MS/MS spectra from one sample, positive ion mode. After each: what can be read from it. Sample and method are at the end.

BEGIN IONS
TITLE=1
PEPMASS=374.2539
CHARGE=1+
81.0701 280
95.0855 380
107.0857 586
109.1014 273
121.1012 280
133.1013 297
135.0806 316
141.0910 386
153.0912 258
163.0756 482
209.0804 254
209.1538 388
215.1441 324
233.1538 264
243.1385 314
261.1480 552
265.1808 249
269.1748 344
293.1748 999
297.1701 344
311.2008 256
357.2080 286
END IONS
Ion formula probably C19H36NO6+. (p = 0.53). Observed at 610 s.
Peak formulas, by exact mass: 81.0701: C6H9+; 95.0855: C7H11+; 107.0857: C8H11+; 109.1014: C8H13+; 121.1012: C9H13+; 133.1013: C10H13+; 135.0806: C9H11O+; 141.0910: C8H13O2+; 153.0912: C9H13O2+; 163.0756: C10H11O2+; 209.1538: C13H21O2+ loss of C6H15NO4; 243.1385: C16H19O2+ loss of C3H17NO4; 261.1480: C16H21O3+ loss of C3H15NO3; 265.1808: C16H25O3+ loss of C3H11NO3; 269.1748: C15H25O4+ loss of C4H11NO2; 293.1748: C17H25O4+ loss of C2H11NO2; 297.1701: C16H25O5+ loss of C3H11NO

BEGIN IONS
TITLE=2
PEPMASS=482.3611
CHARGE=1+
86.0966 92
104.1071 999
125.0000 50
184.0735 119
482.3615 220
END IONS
Probably LPC O-16:0, C24H52NO6P, as [M+H]+. (p = 0.83). Observed at 611 s.
Peak formulas, by exact mass: 86.0966: C5H12N+; 104.1071: C5H14NO+; 125.0000: C2H6O4P+; 184.0735: C5H15NO4P+; 482.3615: C24H53NO6P+ precursor

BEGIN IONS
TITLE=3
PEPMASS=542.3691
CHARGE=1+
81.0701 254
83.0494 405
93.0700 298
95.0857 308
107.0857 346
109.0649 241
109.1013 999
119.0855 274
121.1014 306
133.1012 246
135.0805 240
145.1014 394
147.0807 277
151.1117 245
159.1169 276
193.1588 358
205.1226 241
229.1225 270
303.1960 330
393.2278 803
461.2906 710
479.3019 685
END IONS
C29H52NO8+; most likely C29H48O8 as [M+NH4]+. No structure assigned. (p = 0.87). Observed at 611 s.
Peak formulas, by exact mass: 81.0701: C6H9+; 83.0494: C5H7O+; 93.0700: C7H9+; 95.0857: C7H11+; 107.0857: C8H11+; 109.0649: C7H9O+; 109.1013: C8H13+; 119.0855: C9H11+; 121.1014: C9H13+; 133.1012: C10H13+; 135.0805: C9H11O+; 145.1014: C11H13+; 147.0807: C10H11O+; 151.1117: C10H15O+; 159.1169: C12H15+; 193.1588: C13H21O+; 205.1226: C13H17O2+; 229.1225: C15H17O2+; 461.2906: C27H41O6+ loss of C2H11NO2; 479.3019: C27H43O7+ loss of C2H9NO

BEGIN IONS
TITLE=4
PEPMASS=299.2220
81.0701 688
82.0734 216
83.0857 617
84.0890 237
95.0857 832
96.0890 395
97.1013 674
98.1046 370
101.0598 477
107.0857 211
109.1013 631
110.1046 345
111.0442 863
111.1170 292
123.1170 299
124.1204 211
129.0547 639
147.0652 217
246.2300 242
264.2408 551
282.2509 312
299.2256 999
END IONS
Small ions: 147.0652 C6H11O4+, 129.0547 C6H9O3+, 123.1170 C9H15+, 111.1170 C8H15+, 111.0442 C6H7O2+, 109.1013 C8H13+, 107.0857 C8H11+, 101.0598 C5H9O2+, 97.1013 C7H13+, 95.0857 C7H11+, 83.0857 C6H11+, 81.0701 C6H9+. Candidate ion formulas, none certain: C17H31O4+ (score 0.27, explains 65%). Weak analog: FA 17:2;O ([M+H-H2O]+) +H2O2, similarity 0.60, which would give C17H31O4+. Observed at 613 s.

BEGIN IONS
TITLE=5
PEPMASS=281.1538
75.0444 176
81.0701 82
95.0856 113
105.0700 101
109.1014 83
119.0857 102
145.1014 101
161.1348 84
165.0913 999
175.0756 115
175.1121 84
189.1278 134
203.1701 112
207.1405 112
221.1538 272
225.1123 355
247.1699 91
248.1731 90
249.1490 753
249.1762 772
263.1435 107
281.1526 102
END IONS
C19H21O2+; most likely C19H20O2 as [M+H]+. No structure assigned. Observed at 614 s.

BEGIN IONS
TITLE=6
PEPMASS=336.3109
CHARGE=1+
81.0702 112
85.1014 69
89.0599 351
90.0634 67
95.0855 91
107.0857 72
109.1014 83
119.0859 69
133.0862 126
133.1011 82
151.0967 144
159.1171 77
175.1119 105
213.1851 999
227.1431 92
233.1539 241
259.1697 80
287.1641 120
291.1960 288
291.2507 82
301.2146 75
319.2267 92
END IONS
Ion formula probably C18H42NO4+. Much of the strong signal is not assigned to this ion. Observed at 616 s.

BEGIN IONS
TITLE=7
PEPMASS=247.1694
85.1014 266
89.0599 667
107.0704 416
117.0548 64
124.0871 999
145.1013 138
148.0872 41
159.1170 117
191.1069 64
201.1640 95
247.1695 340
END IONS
The ion is C16H23O2+. Observed at 616 s.

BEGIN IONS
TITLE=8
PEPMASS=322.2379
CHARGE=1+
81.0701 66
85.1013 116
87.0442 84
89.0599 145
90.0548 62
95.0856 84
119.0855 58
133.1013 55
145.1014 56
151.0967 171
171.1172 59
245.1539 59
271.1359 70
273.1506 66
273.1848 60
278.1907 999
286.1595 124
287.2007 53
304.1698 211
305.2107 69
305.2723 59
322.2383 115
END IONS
C19H32NO3+; most likely C19H28O3 as [M+NH4]+. No structure assigned. Much of the strong signal is not assigned to this ion. Observed at 617 s.

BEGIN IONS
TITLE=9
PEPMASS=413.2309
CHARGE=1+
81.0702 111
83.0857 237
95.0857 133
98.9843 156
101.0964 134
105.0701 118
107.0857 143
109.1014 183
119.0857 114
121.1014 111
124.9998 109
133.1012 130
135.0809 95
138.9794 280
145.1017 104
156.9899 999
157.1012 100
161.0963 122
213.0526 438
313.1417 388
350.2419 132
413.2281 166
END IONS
Ion formula probably C18H38O8P+. (p = 0.53). Observed at 618 s.
Peak formulas, by exact mass: 81.0702: C6H9+; 83.0857: C6H11+; 95.0857: C7H11+; 98.9843: H4O4P+; 101.0964: C6H13O+; 105.0701: C8H9+; 107.0857: C8H11+; 109.1014: C8H13+; 119.0857: C9H11+; 121.1014: C9H13+; 124.9998: C2H6O4P+; 133.1012: C10H13+; 135.0809: C9H11O+; 138.9794: C2H4O5P+; 145.1017: C11H13+; 156.9899: C2H6O6P+; 157.1012: C12H13+; 161.0963: C11H13O+; 213.0526: C6H14O6P+; 313.1417: C12H26O7P+ loss of C6H12O; 413.2281: C18H38O8P+ precursor

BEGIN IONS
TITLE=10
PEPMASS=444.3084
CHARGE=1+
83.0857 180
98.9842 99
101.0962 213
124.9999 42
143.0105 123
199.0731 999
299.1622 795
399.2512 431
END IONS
C20H47NO7P+; most likely C20H43O7P as [M+NH4]+. No structure assigned. (p = 0.85). Observed at 620 s.
Peak formulas, by exact mass: 83.0857: C6H11+; 98.9842: H4O4P+; 101.0962: C6H13O+; 124.9999: C2H6O4P+; 143.0105: C2H8O5P+; 199.0731: C6H16O5P+; 299.1622: C12H28O6P+ loss of C8H19NO; 399.2512: C18H40O7P+ loss of C2H7N
Chance of each structure for C20H43O7P [M+NH4]+: 10% CCCCCCOCCOP(=O)(OCCOCCCC)OCCOCCCC (in silico); 90% none of these

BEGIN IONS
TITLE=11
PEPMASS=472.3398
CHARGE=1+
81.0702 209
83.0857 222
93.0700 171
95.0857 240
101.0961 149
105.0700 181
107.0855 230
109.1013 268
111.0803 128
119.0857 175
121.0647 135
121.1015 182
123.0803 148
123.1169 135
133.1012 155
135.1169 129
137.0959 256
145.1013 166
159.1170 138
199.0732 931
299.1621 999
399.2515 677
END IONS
Ion formula probably C27H47NNaO4+. This ion alone may not settle the call. (p = 0.89). Observed at 621 s.
Peak formulas, by exact mass: 81.0702: C6H9+; 83.0857: C6H11+; 93.0700: C7H9+; 95.0857: C7H11+; 101.0961: C6H13O+; 105.0700: C8H9+; 107.0855: C8H11+; 109.1013: C8H13+; 111.0803: C7H11O+; 119.0857: C9H11+; 121.0647: C8H9O+; 121.1015: C9H13+; 123.0803: C8H11O+; 123.1169: C9H15+; 133.1012: C10H13+; 135.1169: C10H15+; 137.0959: C9H13O+; 145.1013: C11H13+; 159.1170: C12H15+; 199.0732: C11H12NaO2+; 299.1621: C17H24NaO3+ loss of C10H23NO; 399.2515: C23H36NaO4+ loss of C4H11N

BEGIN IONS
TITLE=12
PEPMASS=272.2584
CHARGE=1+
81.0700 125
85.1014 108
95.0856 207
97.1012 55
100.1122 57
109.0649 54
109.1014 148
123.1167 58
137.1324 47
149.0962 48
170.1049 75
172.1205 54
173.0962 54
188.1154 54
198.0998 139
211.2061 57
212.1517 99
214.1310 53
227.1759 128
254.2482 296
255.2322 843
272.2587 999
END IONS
A weak lead: NAE 14:0, C16H33NO2, [M+H]+. (p = 0.75). Observed at 621 s.
Peak formulas, by exact mass: 81.0700: C6H9+ loss of C10H25NO2; 85.1014: C6H13+ loss of C10H21NO2; 95.0856: C7H11+ loss of C9H23NO2; 97.1012: C7H13+ loss of C9H21NO2; 100.1122: C6H14N+ loss of C10H20O2; 109.0649: C7H9O+ loss of C9H25NO; 109.1014: C8H13+ loss of C8H21NO2; 123.1167: C9H15+ loss of C7H19NO2; 137.1324: C10H17+ loss of C6H17NO2; 211.2061: C14H27O+ loss of C2H7NO; 254.2482: C16H32NO+ loss of H2O; 255.2322: C16H31O2+ loss of NH3; 272.2587: C16H34NO2+ precursor

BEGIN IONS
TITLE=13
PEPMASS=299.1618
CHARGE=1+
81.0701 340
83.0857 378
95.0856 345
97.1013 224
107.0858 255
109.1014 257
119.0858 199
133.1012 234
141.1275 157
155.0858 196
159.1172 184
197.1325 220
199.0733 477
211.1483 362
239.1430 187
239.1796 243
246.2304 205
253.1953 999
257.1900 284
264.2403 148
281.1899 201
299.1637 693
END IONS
The ion is C17H24NaO3+. This ion alone may not settle the call. (p = 0.93). Observed at 621 s.
Peak formulas, by exact mass: 81.0701: C6H9+; 83.0857: C6H11+; 95.0856: C7H11+; 97.1013: C7H13+; 107.0858: C8H11+ loss of C9H13NaO3; 109.1014: C8H13+ loss of C9H11NaO3; 119.0858: C9H11+ loss of C8H13NaO3; 133.1012: C10H13+ loss of C7H11NaO3; 141.1275: C9H17O+ loss of C8H7NaO2; 155.0858: C12H11+ loss of C5H13NaO3; 159.1172: C12H15+ loss of C5H9NaO3; 197.1325: C15H17+ loss of C2H7NaO3; 199.0733: C11H12NaO2+ loss of C6H12O; 211.1483: C16H19+ loss of CH5NaO3; 239.1430: C17H19O+ loss of H5NaO2; 299.1637: C17H24NaO3+ precursor

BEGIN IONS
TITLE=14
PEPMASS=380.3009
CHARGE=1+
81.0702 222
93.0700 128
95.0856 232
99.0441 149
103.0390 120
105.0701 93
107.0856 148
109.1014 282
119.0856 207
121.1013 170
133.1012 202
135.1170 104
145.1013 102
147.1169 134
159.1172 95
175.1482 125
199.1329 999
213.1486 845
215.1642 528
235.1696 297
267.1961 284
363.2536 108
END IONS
C19H42NO6+; most likely C19H38O6 as [M+NH4]+. No structure assigned. (p = 0.72). Observed at 623 s.
Peak formulas, by exact mass: 81.0702: C6H9+; 93.0700: C7H9+; 95.0856: C7H11+; 99.0441: C5H7O2+; 103.0390: C4H7O3+; 105.0701: C8H9+; 107.0856: C8H11+; 109.1014: C8H13+; 119.0856: C9H11+; 121.1013: C9H13+; 133.1012: C10H13+; 135.1170: C10H15+; 145.1013: C11H13+; 147.1169: C11H15+; 159.1172: C12H15+; 175.1482: C13H19+; 199.1329: C11H19O3+ loss of C8H23NO3; 267.1961: C16H27O3+ loss of C3H15NO3

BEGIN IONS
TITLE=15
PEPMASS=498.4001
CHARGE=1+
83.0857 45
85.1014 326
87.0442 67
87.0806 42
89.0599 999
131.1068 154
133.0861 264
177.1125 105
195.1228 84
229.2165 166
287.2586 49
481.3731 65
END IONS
Tentatively CCCCCCCCCCCOCCOCCOCCOCCOCCOCCOCCO or a related isomer (C25H52O8, [M+NH4]+). Class: Organooxygen compounds. (p = 0.50). Observed at 625 s.
Peak formulas, by exact mass: 83.0857: C6H11+; 85.1014: C6H13+; 87.0442: C4H7O2+; 87.0806: C5H11O+; 89.0599: C4H9O2+; 131.1068: C7H15O2+; 133.0861: C6H13O3+; 177.1125: C8H17O4+; 195.1228: C8H19O5+; 229.2165: C14H29O2+; 481.3731: C25H53O8+ loss of NH3

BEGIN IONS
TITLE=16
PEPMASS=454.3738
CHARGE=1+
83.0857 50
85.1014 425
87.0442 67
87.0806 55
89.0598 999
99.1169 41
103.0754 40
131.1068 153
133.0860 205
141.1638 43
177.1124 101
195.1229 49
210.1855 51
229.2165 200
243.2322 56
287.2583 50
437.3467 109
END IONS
Tentatively CCCCCCCCCCCOCCOCCOCCOCCOCCOCCO or a related isomer (C23H48O7, [M+NH4]+). Class: Organooxygen compounds. (p = 0.51). Observed at 626 s.
Peak formulas, by exact mass: 83.0857: C6H11+; 85.1014: C6H13+; 87.0442: C4H7O2+; 87.0806: C5H11O+; 89.0598: C4H9O2+; 99.1169: C7H15+; 103.0754: C5H11O2+; 131.1068: C7H15O2+; 133.0860: C6H13O3+; 141.1638: C10H21+; 177.1124: C8H17O4+; 195.1229: C8H19O5+; 210.1855: C13H24NO+; 229.2165: C14H29O2+; 243.2322: C15H31O2+; 437.3467: C23H49O7+ loss of NH3

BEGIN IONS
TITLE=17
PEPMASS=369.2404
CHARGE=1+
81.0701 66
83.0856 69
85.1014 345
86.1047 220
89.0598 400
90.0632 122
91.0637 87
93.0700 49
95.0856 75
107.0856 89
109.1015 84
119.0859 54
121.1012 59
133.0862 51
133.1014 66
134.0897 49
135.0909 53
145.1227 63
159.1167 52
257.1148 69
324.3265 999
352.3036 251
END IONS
Ion formula probably C22H34NaO3+. This ion alone may not settle the call. Much of the strong signal is not assigned to this ion. Observed at 627 s.

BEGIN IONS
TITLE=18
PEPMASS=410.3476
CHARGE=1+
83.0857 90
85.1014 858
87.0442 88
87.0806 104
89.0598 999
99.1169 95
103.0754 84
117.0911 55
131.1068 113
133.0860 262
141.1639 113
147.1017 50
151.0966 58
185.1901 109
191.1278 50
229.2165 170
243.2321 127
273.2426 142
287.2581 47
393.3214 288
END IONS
Tentatively 2-[2-[2-[2-(2-undecoxyethoxy)ethoxy]ethoxy]ethoxy]ethanol, CCCCCCCCCCCOCCOCCOCCOCCOCCO or a related isomer (C21H44O6, [M+NH4]+). Class: Organooxygen compounds. (p = 0.51). Observed at 627 s.
Peak formulas, by exact mass: 83.0857: C6H11+; 85.1014: C6H13+; 87.0442: C4H7O2+; 87.0806: C5H11O+; 99.1169: C7H15+; 103.0754: C5H11O2+; 117.0911: C6H13O2+; 131.1068: C7H15O2+; 141.1639: C10H21+; 147.1017: C7H15O3+; 151.0966: C6H15O4+; 185.1901: C12H25O+; 191.1278: C9H19O4+; 393.3214: C21H45O6+ loss of NH3

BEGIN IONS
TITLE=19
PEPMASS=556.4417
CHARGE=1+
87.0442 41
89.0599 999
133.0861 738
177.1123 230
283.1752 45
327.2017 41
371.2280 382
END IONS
Likely Octaethylene glycol monododecyl ether, CCCCCCCCCCCCOCCOCCOCCOCCOCCOCCOCCOCCO or a close isomer (C28H58O9, [M+NH4]+). Class: Organooxygen compounds. (p = 0.75). Observed at 628 s.
Peak formulas, by exact mass: 87.0442: C4H7O2+; 89.0599: C4H9O2+; 133.0861: C6H13O3+; 177.1123: C8H17O4+; 283.1752: C12H27O7+; 327.2017: C14H31O8+; 371.2280: C16H35O9+ loss of C12H27N
Chance of each structure for C28H58O9 [M+NH4]+: 75% Octaethylene glycol monododecyl ether, CCCCCCCCCCCCOCCOCCOCCOCCOCCOCCOCCOCCO; 25% none of these

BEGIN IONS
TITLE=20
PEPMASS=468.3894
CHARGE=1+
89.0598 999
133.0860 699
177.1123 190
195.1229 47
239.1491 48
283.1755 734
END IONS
C24H54NO7+; most likely C24H50O7 as [M+NH4]+. No structure assigned. Class: Organooxygen compounds. (p = 0.84). Observed at 631 s.
Peak formulas, by exact mass: 195.1229: C8H19O5+; 239.1491: C10H23O6+; 283.1755: C12H27O7+ loss of C12H27N
Chance of each structure for C24H50O7 [M+NH4]+: 29% Hexaethylene glycol monododecyl ether, CCCCCCCCCCCCOCCOCCOCCOCCOCCOCCO; 5% CCCCCCCCCCC(C)OCCOCCOCCOCCOCCOCCO (in silico); 66% none of these

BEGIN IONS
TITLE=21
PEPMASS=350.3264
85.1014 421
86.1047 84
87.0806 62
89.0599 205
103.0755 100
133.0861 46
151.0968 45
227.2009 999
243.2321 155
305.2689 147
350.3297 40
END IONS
Ion formula probably C19H44NO4+. This scan alone may not settle the call. Much of the strong signal is not assigned to this ion. Observed at 631 s.

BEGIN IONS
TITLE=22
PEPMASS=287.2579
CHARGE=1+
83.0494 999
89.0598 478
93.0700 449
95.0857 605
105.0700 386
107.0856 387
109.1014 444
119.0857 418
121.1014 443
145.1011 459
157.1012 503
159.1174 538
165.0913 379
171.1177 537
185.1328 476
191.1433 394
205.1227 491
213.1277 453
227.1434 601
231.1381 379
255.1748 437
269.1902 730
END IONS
The ion is C17H35O3+. This scan alone may not settle the call. Observed at 632 s.

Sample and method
Source given for the study: Ocean Environmental Samples
Acquired on: Q Exactive
Method: Q Exactive
Dataset: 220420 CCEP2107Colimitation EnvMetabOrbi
